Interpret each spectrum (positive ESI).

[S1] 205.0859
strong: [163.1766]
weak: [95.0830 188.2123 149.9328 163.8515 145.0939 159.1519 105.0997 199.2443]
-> Best ion formula, uncertain: C12H13O3+. A better scan would help confirm this. Some main peaks are unassigned, so the spectrum may be mixed. RT 13.5 min.

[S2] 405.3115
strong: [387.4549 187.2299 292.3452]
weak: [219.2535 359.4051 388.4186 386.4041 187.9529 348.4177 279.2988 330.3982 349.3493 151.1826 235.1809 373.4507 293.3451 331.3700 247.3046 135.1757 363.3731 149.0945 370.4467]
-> Best ion formula, uncertain: C24H41N2O3+. A better scan would help confirm this. Some main peaks are unassigned, so the spectrum may be mixed. RT 13.6 min.

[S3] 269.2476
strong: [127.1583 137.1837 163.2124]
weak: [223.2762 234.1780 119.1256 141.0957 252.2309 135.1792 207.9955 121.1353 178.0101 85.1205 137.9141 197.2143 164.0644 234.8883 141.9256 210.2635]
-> The ion is C17H33O2+. A better scan would help confirm this. Some main peaks are unassigned, so the spectrum may be mixed. RT 13.7 min.

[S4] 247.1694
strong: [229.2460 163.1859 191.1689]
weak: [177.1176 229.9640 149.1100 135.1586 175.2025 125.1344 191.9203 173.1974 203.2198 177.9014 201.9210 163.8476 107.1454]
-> The ion is C16H23O2+. A better scan would help confirm this. Some main peaks are unassigned, so the spectrum may be mixed. RT 13.7 min.

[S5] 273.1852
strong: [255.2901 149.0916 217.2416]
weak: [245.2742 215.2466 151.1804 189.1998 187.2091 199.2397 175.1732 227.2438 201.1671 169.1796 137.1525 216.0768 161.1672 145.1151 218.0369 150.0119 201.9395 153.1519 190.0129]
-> The ion is C18H25O2+. A better scan would help confirm this. Some main peaks are unassigned, so the spectrum may be mixed. RT 13.8 min.

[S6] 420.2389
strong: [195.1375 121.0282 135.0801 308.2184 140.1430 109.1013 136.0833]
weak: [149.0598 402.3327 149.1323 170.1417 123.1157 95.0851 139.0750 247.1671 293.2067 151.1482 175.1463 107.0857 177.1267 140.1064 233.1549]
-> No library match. No confident formula. By mass alone: 151.1482 C11H19+, 149.1323 C11H17+, 140.1430 C9H18N+, 109.1013 C8H13+, 107.0857 C8H11+, 95.0851 C7H11+. RT 13.8 min.

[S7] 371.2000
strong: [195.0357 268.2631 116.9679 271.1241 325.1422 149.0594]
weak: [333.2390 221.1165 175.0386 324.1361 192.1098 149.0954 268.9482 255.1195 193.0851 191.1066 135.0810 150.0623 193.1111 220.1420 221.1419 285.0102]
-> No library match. No confident formula. By mass alone: 135.0810 C9H11O+. RT 13.9 min.

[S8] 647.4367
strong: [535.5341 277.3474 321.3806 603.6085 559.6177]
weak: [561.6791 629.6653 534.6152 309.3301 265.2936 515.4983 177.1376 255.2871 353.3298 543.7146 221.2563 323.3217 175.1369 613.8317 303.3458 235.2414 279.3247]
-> The ion is C34H63O11+. A better scan would help confirm this. Some main peaks are unassigned, so the spectrum may be mixed. RT 13.9 min.

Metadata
Source: Homo sapiens
Acquired on: LTQ Orbitrap Velos
Material: primary human airway epithelial cells
Treatment: mock infection
Time: 12 h
Method: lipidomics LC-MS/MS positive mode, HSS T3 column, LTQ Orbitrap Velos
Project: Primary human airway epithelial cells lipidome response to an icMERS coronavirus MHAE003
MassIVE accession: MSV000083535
